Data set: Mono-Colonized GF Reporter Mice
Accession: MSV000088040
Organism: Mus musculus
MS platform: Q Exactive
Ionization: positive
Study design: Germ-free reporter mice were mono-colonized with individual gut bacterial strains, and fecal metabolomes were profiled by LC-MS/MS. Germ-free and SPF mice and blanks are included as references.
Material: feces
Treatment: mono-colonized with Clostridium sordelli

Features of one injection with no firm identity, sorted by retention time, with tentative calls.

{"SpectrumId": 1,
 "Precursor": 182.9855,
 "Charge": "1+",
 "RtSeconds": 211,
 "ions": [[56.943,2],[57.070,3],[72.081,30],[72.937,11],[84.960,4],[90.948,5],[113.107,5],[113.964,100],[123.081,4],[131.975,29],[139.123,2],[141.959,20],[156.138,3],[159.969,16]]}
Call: Likely iron adduct ion: FeC5H7N2O2+.

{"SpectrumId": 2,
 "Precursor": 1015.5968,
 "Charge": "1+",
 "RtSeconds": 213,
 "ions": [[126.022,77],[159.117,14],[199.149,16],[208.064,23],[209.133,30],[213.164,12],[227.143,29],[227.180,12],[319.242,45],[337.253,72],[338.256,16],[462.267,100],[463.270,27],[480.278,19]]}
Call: Fragments with one fitting formula: 159.117 C12H15+.

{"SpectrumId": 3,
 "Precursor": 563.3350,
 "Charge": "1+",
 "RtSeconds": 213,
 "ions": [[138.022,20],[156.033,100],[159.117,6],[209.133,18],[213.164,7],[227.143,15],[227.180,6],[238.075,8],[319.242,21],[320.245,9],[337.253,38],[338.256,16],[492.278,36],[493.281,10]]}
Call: Likely CC(CCC(=O)NC(CO)CS(=O)(=O)O)C1CCC2C3C(O)CC4CC(O)CCC4(C)C3CC(O)C12C (C27H47NO8S, [M+NH4]+). Likely class: Steroids and steroid derivatives.
Fragment ions: 492.278 = C27H42NO5S+ (loss of H9NO3); 238.075 = C8H16NO5S+ from *C(C)CCC(=O)NC(CO)CS(=O)(=O)O; 227.180 = C17H23+; 227.143 = C16H19O+; 213.164 = C16H21+; 159.117 = C12H15+; 156.033 = C3H10NO4S+; 138.022 = C3H8NO3S+
Structure candidates for C27H47NO8S [M+NH4]+, most likely first: CC(CCC(=O)NC(CO)CS(=O)(=O)O)C1CCC2C3C(O)CC4CC(O)CCC4(C)C3CC(O)C12C (70%); something else (30%)

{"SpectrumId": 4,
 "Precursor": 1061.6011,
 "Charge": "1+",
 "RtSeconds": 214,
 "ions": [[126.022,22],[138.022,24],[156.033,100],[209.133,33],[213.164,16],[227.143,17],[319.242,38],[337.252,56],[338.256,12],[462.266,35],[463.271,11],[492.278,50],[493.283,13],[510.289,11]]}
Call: Unknown.

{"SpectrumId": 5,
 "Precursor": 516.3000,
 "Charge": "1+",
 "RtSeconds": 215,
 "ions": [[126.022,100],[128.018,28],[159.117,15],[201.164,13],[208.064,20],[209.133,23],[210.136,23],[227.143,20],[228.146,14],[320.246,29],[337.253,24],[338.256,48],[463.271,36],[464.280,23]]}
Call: Likely Taurocholic acid, CC(CCC(=O)NCCS(=O)(=O)O)C1CCC2C3C(O)CC4CC(O)CCC4(C)C3CC(O)C12C or a close isomer (C26H45NO7S, [M+H]+). Likely class: Steroids and steroid derivatives.
Fragment ions: 337.253 = C24H33O+; 227.143 = C16H19O+; 209.133 = C16H17+; 208.064 = C7H14NO4S+; 201.164 = C15H21+; 159.117 = C12H15+; 126.022 = C2H8NO3S+
Structure candidates for C26H45NO7S [M+H]+, most likely first: Taurocholic acid, CC(CCC(=O)NCCS(=O)(=O)O)C1CCC2C3C(O)CC4CC(O)CCC4(C)C3CC(O)C12C (12%); CC(CCC(=O)NCCS(=O)(=O)O)C1CCC2C3(O)CCC4CC(O)CCC4(C)C3CC(O)C12C (11%); CC(CCC(=O)NCCS(=O)(=O)O)C1CCC2C3C(O)CC4CC(O)CCC4(C)C3C(O)CC12C (4%); something else (73%)

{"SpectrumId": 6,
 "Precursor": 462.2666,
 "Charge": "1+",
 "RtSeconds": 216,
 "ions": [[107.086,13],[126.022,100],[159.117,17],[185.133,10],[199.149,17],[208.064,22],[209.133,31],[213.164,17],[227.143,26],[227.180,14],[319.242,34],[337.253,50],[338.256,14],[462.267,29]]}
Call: Best ion formula, uncertain: C26H40NO4S+. Possibly formed in the source.
Fragment ions: 462.267 = precursor; 337.253 = C24H33O+; 319.242 = C24H31+; 227.180 = C17H23+; 227.143 = C16H19O+; 213.164 = C16H21+; 209.133 = C16H17+; 208.064 = C7H14NO4S+; 199.149 = C15H19+; 185.133 = C14H17+; 159.117 = C12H15+; 126.022 = C2H8NO3S+; 107.086 = C8H11+

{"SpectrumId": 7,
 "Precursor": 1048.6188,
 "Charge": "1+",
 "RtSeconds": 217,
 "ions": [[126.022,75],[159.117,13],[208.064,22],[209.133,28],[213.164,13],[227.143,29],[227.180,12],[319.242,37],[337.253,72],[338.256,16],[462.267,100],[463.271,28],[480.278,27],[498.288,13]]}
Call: Likely Taurocholic acid, CC(CCC(=O)NCCS(=O)(=O)O)C1CCC2C3C(O)CC4CC(O)CCC4(C)C3CC(O)C12C or a close isomer (C26H45NO7S, [2M+NH4]+). Likely class: Steroids and steroid derivatives. Another ion of the same compound would help confirm this.
Fragment ions: 480.278 = C26H42NO5S+; 227.180 = C17H23+; 227.143 = C16H19O+; 213.164 = C16H21+; 208.064 = C7H14NO4S+; 159.117 = C12H15+; 126.022 = C2H8NO3S+

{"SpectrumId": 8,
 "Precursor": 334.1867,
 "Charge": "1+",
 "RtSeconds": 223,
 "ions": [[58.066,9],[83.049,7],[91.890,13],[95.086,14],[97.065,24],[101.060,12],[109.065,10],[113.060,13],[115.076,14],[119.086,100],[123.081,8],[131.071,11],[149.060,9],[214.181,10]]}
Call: Likely formula C15H24O7 ([M+NH4]+, ion C15H28NO7+). A better scan would help confirm this.
Fragment ions: 214.181 = C12H24NO2+; 149.060 = C9H9O2+; 131.071 = C6H11O3+; 123.081 = C8H11O+; 119.086 = C9H11+; 115.076 = C6H11O2+; 113.060 = C6H9O2+; 109.065 = C7H9O+; 101.060 = C5H9O2+; 97.065 = C6H9O+; 95.086 = C7H11+; 83.049 = C5H7O+

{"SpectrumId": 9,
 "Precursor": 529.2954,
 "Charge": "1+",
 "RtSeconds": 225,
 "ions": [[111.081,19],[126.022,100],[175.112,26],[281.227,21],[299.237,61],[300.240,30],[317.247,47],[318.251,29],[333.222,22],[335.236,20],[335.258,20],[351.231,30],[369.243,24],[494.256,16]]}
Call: Best ion formula, uncertain: C26H45N2O7S+.
Fragment ions: 351.231 = C16H35N2O4S+; 335.258 = C21H35O3+; 335.236 = C16H35N2O3S+; 317.247 = C21H33O2+; 299.237 = C21H31O+; 281.227 = C21H29+; 175.112 = C12H15O+; 126.022 = C2H8NO3S+; 111.081 = C7H11O+

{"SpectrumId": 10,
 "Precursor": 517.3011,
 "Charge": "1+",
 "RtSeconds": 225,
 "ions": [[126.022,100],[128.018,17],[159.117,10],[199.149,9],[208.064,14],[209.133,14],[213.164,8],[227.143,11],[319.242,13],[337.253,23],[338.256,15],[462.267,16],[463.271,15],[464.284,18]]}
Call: Likely Taurocholic acid, CC(CCC(=O)NCCS(=O)(=O)O)C1CCC2C3C(O)CC4CC(O)CCC4(C)C3CC(O)C12C or a close isomer (C26H45NO7S, [M+H]+). Likely class: Steroids and steroid derivatives. The selected precursor is its M+1 isotope peak.

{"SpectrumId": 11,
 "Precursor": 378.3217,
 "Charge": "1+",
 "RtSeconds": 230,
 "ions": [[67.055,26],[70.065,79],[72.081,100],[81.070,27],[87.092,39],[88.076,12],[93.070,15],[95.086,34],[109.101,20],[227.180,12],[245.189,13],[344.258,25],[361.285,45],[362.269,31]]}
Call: Best ion formula, uncertain: C20H44NO5+. A better scan would help confirm this.
Fragment ions: 109.101 = C8H13+; 95.086 = C7H11+; 93.070 = C7H9+; 88.076 = C4H10NO+; 81.070 = C6H9+; 72.081 = C4H10N+; 70.065 = C4H8N+; 67.055 = C5H7+

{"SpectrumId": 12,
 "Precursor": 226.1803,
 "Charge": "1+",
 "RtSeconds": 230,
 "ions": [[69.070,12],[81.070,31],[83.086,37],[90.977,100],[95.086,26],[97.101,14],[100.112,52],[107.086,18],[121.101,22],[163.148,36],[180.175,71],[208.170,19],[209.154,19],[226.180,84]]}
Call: Best ion formula, uncertain: C13H24NO2+.
Fragment ions: 226.180 = precursor; 209.154 = C13H21O2+ (loss of NH3); 208.170 = C13H22NO+ (loss of H2O); 180.175 = C12H22N+ (loss of CH2O2); 163.148 = C12H19+ (loss of CH5NO2); 121.101 = C9H13+; 107.086 = C8H11+; 100.112 = C6H14N+; 97.101 = C7H13+; 95.086 = C7H11+; 83.086 = C6H11+; 81.070 = C6H9+; 69.070 = C5H9+

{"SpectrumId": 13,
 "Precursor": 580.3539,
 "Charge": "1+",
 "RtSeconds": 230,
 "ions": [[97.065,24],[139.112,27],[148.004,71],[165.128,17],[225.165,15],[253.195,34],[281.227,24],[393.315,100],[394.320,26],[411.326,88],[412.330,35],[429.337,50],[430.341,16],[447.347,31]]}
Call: Fragments with one fitting formula: 165.128 C11H17O+, 139.112 C9H15O+, 97.065 C6H9O+.

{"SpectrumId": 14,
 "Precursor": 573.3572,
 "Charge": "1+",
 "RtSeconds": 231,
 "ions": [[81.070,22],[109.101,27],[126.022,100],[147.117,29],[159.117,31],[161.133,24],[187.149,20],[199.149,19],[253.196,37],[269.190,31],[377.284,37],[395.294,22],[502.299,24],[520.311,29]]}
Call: Likely formula C29H49NO7S ([M+NH4]+, ion C29H53N2O7S+). Likely class: Steroids and steroid derivatives.
Fragment ions: 520.311 = C29H46NO5S+ (loss of 2 H2O + NH3); 502.299 = C29H44NO4S+ (loss of H9NO3); 269.190 = C19H25O+; 253.196 = C19H25+; 199.149 = C15H19+; 187.149 = C14H19+; 161.133 = C12H17+; 159.117 = C12H15+; 147.117 = C11H15+; 126.022 = C2H8NO3S+; 109.101 = C8H13+; 81.070 = C6H9+

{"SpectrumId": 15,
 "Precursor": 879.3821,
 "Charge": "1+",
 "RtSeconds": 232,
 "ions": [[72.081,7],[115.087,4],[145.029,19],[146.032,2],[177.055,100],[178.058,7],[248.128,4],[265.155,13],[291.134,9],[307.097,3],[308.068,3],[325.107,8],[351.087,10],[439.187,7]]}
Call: Best ion formula, uncertain: C48H55N4O12+.
Fragment ions: 439.187 = C24H27N2O6+; 351.087 = C20H15O6+; 325.107 = C19H17O5+; 291.134 = C15H19N2O4+; 265.155 = C14H21N2O3+; 248.128 = C14H18NO3+; 177.055 = C10H9O3+; 145.029 = C9H5O2+; 72.081 = C4H10N+

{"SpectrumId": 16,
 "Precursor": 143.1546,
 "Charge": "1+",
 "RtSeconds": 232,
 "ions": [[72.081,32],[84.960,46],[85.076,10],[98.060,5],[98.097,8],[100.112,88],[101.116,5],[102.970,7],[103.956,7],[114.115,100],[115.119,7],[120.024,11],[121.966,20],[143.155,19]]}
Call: Likely formula C8H18N2 ([M+H]+, ion C8H19N2+).
Fragment ions: 143.155 = precursor; 100.112 = C6H14N+ (loss of C2H5N); 98.097 = C6H12N+ (loss of C2H7N); 85.076 = C4H9N2+ (loss of C4H10); 72.081 = C4H10N+ (loss of C4H9N)

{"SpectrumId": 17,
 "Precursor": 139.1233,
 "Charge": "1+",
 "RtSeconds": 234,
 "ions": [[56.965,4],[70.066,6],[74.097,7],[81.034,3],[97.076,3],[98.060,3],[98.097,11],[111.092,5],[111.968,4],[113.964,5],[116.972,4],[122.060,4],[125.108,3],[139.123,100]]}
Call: Best ion formula, uncertain: C8H15N2+. A better scan would help confirm this.

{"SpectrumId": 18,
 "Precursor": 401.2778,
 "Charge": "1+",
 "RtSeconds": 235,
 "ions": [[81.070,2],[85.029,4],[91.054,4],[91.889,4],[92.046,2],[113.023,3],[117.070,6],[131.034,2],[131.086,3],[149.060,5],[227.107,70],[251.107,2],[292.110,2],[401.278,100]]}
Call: Ion formula C22H38N2NaO3+; adduct and structure open. Another ion of the same compound would help confirm this.

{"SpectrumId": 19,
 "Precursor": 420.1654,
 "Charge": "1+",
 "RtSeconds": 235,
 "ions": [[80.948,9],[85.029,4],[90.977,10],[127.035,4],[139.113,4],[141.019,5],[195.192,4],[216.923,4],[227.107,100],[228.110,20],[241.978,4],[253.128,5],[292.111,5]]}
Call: Best ion formula, uncertain: C21H26NO8+.
Fragment ions: 227.107 = C15H15O2+; 141.019 = C6H5O4+; 139.113 = C9H15O+; 85.029 = C4H5O2+

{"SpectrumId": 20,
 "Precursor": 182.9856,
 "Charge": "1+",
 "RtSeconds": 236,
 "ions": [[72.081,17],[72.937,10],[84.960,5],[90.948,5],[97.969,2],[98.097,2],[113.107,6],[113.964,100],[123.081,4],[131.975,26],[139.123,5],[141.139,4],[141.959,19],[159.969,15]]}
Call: Likely inorganic or metal-containing ion.

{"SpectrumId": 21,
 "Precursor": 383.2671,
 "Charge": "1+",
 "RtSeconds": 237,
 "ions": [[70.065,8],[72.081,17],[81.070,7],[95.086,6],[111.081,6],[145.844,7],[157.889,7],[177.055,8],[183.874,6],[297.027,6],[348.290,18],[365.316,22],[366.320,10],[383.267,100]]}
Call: Ion formula C22H36N2NaO2+; adduct and structure open. Another ion of the same compound would help confirm this.

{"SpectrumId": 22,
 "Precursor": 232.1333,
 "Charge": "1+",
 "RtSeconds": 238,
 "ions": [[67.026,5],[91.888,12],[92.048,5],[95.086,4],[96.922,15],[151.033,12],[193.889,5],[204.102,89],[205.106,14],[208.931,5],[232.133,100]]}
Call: Likely formula C14H17NO2 ([M+H]+, ion C14H18NO2+). A better scan would help confirm this.
Fragment ions: 232.133 = precursor; 204.102 = C12H14NO2+ (loss of C2H4); 95.086 = C7H11+

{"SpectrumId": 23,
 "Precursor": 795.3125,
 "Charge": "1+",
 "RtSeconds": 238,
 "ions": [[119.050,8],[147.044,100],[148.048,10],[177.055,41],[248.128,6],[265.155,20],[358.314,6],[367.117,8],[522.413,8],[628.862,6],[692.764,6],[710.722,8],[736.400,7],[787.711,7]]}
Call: Best ion formula, uncertain: C44H47N2O12+.
Fragment ions: 367.117 = C21H19O6+; 265.155 = C14H21N2O3+; 248.128 = C14H18NO3+; 177.055 = C10H9O3+; 147.044 = C9H7O2+; 119.050 = C8H7O+

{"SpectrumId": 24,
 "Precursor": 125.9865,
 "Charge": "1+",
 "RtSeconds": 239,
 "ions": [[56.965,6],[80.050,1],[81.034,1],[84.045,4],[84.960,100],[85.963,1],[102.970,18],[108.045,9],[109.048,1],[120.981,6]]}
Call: Likely calcium adduct ion: CaC3H4NO2+.

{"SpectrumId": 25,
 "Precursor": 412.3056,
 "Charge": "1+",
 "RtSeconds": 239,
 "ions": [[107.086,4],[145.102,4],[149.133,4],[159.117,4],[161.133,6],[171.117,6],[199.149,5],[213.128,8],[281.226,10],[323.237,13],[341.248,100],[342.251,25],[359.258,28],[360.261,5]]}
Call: Tentatively Norcholic acid, CC(CC(=O)O)C1CCC2C3C(O)CC4CC(O)CCC4(C)C3CC(O)C12C (C23H38O5, [M+NH4]+). Likely class: Steroids and steroid derivatives.
Fragment ions: 359.258 = C23H35O3+ (loss of 2 H2O + NH3); 341.248 = C23H33O2+ (loss of H9NO3); 323.237 = C23H31O+ (loss of H11NO4); 281.226 = C21H29+; 213.128 = C15H17O+; 199.149 = C15H19+; 171.117 = C13H15+; 161.133 = C12H17+; 159.117 = C12H15+; 149.133 = C11H17+; 145.102 = C11H13+; 107.086 = C8H11+
Structure candidates for C23H38O5 [M+NH4]+, most likely first: Norcholic acid, CC(CC(=O)O)C1CCC2C3C(O)CC4CC(O)CCC4(C)C3CC(O)C12C (60%); Noravicholic acid, CC(CC(=O)O)C1C(O)CC2C3C(O)CC4CC(O)CCC4(C)C3CCC21C (8%); CC(CCC(=O)O)C1CCC2C1C(O)CC1C2C(O)CC2CC(O)CCC21C (5%); CC12CCC(O)CC1CC(O)C1C2CC(O)C2(C)C(CCCC(=O)O)CCC12 (3%); CC(CCC(=O)O)C1CCC2C3C(O)CC4CC(O)CCC4C3CC(O)C12C (3%); something else (21%)

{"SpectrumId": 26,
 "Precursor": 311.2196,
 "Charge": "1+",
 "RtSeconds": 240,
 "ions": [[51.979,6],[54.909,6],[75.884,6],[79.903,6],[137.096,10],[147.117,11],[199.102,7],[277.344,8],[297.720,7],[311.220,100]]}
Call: Ion formula C16H32NaO4+; adduct and structure open. Another ion of the same compound would help confirm this.

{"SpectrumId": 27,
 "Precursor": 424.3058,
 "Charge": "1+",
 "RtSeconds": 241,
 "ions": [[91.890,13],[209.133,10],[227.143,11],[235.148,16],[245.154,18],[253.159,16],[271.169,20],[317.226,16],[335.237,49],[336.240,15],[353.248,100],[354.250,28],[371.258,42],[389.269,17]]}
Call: Likely 7-Ketodeoxycholic acid, CC(CCC(=O)O)C1CCC2C3C(=O)CC4CC(O)CCC4(C)C3CC(O)C12C or a close isomer (C24H38O5, [M+NH4]+). Likely class: Steroids and steroid derivatives.
Fragment ions: 389.269 = C24H37O4+ (loss of H2O + NH3); 371.258 = C24H35O3+ (loss of 2 H2O + NH3); 353.248 = C24H33O2+ (loss of H9NO3); 335.237 = C24H31O+ (loss of H11NO4); 227.143 = C16H19O+; 209.133 = C16H17+
Structure candidates for C24H38O5 [M+NH4]+, most likely first: 7-Ketodeoxycholic acid, CC(CCC(=O)O)C1CCC2C3C(=O)CC4CC(O)CCC4(C)C3CC(O)C12C (45%); something else (55%)

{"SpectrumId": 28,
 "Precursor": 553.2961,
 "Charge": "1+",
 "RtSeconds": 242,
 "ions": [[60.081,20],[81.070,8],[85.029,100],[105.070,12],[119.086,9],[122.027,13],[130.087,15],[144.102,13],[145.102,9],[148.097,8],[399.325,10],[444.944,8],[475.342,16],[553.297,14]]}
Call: Fragments with one fitting formula: 148.097 C6H14NO3+, 145.102 C11H13+, 144.102 C7H14NO2+, 130.087 C6H12NO2+, 119.086 C9H11+, 105.070 C8H9+, 85.029 C4H5O2+, 81.070 C6H9+, 60.081 C3H10N+. Possible markers: 85.029 (the acylcarnitine marker).

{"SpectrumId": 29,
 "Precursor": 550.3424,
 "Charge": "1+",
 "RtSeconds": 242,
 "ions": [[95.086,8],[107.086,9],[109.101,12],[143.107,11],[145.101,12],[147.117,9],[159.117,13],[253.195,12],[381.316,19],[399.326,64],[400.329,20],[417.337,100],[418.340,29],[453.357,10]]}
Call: Ion formula C27H52NO8S+; adduct and structure open.
